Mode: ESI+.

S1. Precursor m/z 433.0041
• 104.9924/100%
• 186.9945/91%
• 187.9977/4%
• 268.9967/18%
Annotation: Likely salt cluster ion: C10H15O10Na6+. Confidence 0.68. RT = 12.7 min

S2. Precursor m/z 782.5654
• 86.0964/4%
• 146.9813/30%
• 184.0723/100%
• 185.0755/3%
• 575.5023/2%
• 577.5178/3%
• 597.4844/6%
• 598.4901/4%
• 599.4999/7%
• 600.5024/3%
• 721.4777/5%
• 722.4820/3%
• 723.4925/8% [C41H72O8P+ (C3H9N lost)]
• 724.4955/3%
• 780.5511/11%
• 782.5656/17% [precursor]
Annotation: Best ion formula, uncertain: C44H81NO8P+. Class: Glycerophospholipids. Confidence 0.70. RT = 12.9 min

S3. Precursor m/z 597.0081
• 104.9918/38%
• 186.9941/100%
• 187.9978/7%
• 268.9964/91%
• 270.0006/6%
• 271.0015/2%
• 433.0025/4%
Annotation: Likely salt cluster ion: C14H21O14Na8+. Confidence 0.85. RT = 12.7 min

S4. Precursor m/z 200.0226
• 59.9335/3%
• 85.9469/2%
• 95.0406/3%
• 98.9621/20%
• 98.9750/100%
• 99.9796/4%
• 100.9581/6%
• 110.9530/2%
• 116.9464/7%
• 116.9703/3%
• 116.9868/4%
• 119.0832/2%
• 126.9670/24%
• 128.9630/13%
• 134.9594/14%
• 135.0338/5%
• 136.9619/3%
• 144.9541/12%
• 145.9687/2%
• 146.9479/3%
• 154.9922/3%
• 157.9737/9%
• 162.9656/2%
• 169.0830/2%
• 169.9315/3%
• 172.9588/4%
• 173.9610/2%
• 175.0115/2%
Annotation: Likely inorganic or metal-containing ion. Confidence 0.80. RT = 13.3 min

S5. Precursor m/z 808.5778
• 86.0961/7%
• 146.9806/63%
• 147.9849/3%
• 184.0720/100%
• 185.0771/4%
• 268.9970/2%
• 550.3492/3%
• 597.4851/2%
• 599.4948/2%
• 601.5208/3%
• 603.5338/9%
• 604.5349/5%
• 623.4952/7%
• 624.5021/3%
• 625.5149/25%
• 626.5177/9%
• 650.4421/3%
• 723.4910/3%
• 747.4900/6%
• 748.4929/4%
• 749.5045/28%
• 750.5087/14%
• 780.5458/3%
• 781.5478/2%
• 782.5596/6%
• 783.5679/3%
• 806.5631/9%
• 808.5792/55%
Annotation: A weak lead: PC 38:6, C46H80NO8P, [M+H]+. The selected precursor is its M+2 isotope peak. Confidence 0.51. RT = 12.8 min

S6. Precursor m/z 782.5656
• 86.0968/7% [C5H12N+]
• 146.9815/66%
• 184.0725/100%
• 185.0763/3%
• 575.5034/6% [C37H67O4+]
• 576.5057/3%
• 577.5177/8% [C37H69O4+]
• 578.5212/3%
• 597.4844/14%
• 598.4878/8%
• 599.4999/18%
• 600.5037/7%
• 721.4779/13%
• 722.4822/8%
• 723.4927/19% [C41H72O8P+ (C3H9N lost)]
• 724.4965/8%
• 780.5521/22%
• 782.5658/40% [precursor]
Annotation: Best ion formula, uncertain: C44H81NO8P+. Class: Glycerophospholipids. Confidence 0.70. RT = 12.9 min

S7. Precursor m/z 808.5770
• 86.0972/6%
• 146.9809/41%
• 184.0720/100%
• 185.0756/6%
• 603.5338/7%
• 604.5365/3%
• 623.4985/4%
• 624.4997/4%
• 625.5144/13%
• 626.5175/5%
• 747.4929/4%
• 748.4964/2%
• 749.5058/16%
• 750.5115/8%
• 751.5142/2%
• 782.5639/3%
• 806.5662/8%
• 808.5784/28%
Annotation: Best ion formula, uncertain: C46H81NO8P+. The selected precursor is its M+2 isotope peak. Confidence 0.64. RT = 12.8 min

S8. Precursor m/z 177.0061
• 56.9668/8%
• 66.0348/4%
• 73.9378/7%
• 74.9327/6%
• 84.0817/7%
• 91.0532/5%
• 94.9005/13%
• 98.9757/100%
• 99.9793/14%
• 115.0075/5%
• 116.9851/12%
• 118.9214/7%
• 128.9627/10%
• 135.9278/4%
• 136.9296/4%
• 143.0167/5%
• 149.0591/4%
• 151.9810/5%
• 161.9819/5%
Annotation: Likely inorganic or metal-containing ion. Confidence 0.65. RT = 13.6 min

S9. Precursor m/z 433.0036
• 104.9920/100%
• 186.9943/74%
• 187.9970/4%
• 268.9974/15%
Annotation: Likely salt cluster ion: C10H15O10Na6+. Confidence 0.87. RT = 12.7 min

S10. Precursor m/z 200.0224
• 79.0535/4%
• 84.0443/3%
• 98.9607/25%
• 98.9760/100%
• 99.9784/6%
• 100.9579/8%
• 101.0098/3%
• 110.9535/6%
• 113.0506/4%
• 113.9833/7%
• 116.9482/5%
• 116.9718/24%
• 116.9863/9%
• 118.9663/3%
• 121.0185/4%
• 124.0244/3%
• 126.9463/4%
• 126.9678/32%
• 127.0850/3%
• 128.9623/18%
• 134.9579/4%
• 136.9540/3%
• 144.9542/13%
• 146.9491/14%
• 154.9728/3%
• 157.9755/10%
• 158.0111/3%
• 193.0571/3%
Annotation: Likely inorganic or metal-containing ion. Confidence 0.80. RT = 13.4 min

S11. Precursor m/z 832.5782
• 86.0969/8% [C5H12N+]
• 146.9805/47%
• 184.0720/100%
• 222.0896/4%
• 245.0175/5% [C7H11NaO6P+]
• 304.0911/9% [C10H20NNaO6P+]
• 305.0970/4%
• 354.1305/4%
• 363.1059/6%
• 376.1156/4%
• 388.1830/11%
• 489.3501/6% [C30H50O3P+]
• 500.3080/6%
• 505.3524/8%
• 506.3591/4%
• 578.3749/5%
• 614.3529/5%
• 627.5325/6%
• 630.3461/5%
• 649.5139/31%
• 650.5170/15%
• 651.5235/7%
• 673.4245/4%
• 773.5070/30% [C43H75NaO8P+ (C3H9N lost)]
• 774.5070/13% [C42H74NNaO8P+ (C4H10 lost)]
• 775.5173/4%
• 830.5582/4%
• 832.5782/66% [precursor]
Annotation: Best ion formula, uncertain: C46H84NNaO8P+. This scan alone may not settle the call. Confidence 0.66. RT = 12.8 min

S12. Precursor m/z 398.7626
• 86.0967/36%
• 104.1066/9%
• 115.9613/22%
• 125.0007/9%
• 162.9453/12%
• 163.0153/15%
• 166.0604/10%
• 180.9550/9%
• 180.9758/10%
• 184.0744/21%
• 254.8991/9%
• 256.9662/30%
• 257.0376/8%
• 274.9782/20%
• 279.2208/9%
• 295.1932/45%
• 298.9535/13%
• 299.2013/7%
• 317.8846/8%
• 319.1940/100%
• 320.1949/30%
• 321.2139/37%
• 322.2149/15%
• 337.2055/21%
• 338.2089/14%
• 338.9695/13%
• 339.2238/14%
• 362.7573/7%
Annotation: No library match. Formula: undetermined. Fragments with one fitting formula: 104.1066 C5H14NO+, 86.0967 C5H12N+. RT = 13.5 min

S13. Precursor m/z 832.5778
• 86.0972/6% [C5H12N+]
• 146.9819/27% [C2H5NaO4P+]
• 184.0720/100%
• 185.0767/4%
• 222.0874/4%
• 245.0185/3%
• 304.0924/6% [C10H20NNaO6P+]
• 329.1124/4%
• 341.1228/5%
• 376.1135/3%
• 388.1863/7%
• 489.3520/6%
• 500.3105/6% [C24H48NNaO6P+]
• 505.3488/6%
• 506.3553/3%
• 565.3748/5%
• 572.3325/3%
• 627.5377/3%
• 629.3436/3%
• 649.5164/25%
• 650.5215/12%
• 651.5256/3%
• 672.4175/4%
• 678.4788/3%
• 773.5120/22% [C43H75NaO8P+ (C3H9N lost)]
• 774.5152/11%
• 775.5152/3%
• 832.5828/38% [precursor]
Annotation: Best ion formula, uncertain: C46H84NNaO8P+. This scan alone may not settle the call. Confidence 0.68. RT = 12.9 min

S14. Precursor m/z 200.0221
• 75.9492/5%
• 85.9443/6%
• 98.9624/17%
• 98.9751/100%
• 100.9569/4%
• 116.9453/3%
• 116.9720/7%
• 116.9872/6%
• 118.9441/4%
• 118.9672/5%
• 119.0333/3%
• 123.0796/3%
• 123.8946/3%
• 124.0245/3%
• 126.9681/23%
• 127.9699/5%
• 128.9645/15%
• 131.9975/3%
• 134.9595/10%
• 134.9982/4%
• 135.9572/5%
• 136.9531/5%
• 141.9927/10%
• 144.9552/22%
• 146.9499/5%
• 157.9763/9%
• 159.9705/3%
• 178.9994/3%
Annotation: Likely inorganic or metal-containing ion. Confidence 0.80. RT = 13.3 min

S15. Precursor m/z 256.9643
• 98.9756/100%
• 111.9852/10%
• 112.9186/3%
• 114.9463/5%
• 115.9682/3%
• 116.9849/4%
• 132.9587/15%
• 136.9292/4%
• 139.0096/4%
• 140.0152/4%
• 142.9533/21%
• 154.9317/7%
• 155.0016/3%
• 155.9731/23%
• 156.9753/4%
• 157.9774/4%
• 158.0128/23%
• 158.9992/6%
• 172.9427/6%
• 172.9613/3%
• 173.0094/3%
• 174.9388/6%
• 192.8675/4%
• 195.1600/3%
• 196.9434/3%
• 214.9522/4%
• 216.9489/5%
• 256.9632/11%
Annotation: Likely inorganic or metal-containing ion. Confidence 0.80. RT = 13.6 min

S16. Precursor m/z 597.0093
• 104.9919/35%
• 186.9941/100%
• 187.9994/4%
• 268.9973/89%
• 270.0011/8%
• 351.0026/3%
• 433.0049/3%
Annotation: Likely salt cluster ion: C14H21O14Na8+. Confidence 0.85. RT = 12.7 min

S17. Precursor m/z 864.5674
• 86.0966/7% [C5H12N+]
• 146.9814/46% [C2H5NaO4P+]
• 575.5032/4%
• 576.5090/3%
• 577.5182/8%
• 597.4844/11%
• 598.4901/6%
• 599.5008/19%
• 600.5038/6%
• 721.4792/16%
• 722.4827/10%
• 723.4924/29%
• 724.4955/10%
• 725.5015/3%
• 780.5501/49%
• 781.5530/29%
• 782.5658/100%
• 783.5703/42%
• 784.5730/13%
• 864.5666/4%
Annotation: Best ion formula, uncertain: C46H84NNaO10P+. Another ion of the same compound would help confirm this. Confidence 0.67. RT = 12.7 min

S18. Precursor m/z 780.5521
• 86.0965/6% [C5H12N+]
• 95.0847/3%
• 146.9820/42% [C2H5NaO4P+]
• 184.0720/100%
• 185.0760/4%
• 465.2382/3%
• 478.3284/2%
• 575.5043/8% [C37H67O4+]
• 576.5101/3%
• 577.5198/5% [C37H69O4+]
• 578.5205/2%
• 597.4854/13%
• 598.4885/6%
• 599.4965/11%
• 600.5025/5%
• 721.4800/14% [C39H71NaO8P+ (C3H9N lost)]
• 722.4841/5%
• 723.4907/11% [C39H73NaO8P+ (C3H7N lost)]
• 724.4974/3%
• 780.5515/24% [precursor]
Annotation: Best ion formula, uncertain: C42H80NNaO8P+. Class: Glycerophospholipids. Confidence 0.62. RT = 13.2 min

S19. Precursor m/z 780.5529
• 86.0968/7% [C5H12N+]
• 146.9816/34% [C2H5NaO4P+]
• 184.0725/100%
• 185.0759/3%
• 575.5067/5%
• 576.5052/3%
• 577.5236/4%
• 597.4876/9%
• 598.4913/3%
• 599.4999/7% [C37H68NaO4+]
• 600.5035/4%
• 721.4788/9% [C39H71NaO8P+ (C3H9N lost)]
• 722.4847/4%
• 723.4964/11%
• 724.4961/4%
• 780.5511/21% [precursor]
Annotation: Best ion formula, uncertain: C42H80NNaO8P+. Confidence 0.62. RT = 13.1 min

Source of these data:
Acquired on: impact
Preparation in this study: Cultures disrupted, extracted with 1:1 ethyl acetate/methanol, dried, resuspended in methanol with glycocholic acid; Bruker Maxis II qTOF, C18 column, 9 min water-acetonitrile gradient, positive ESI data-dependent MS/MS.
Medium: Soothill artificial sputum medium
Run type: medium control
Time: 72 h
Setting: static 24-well plate, 37 C
Data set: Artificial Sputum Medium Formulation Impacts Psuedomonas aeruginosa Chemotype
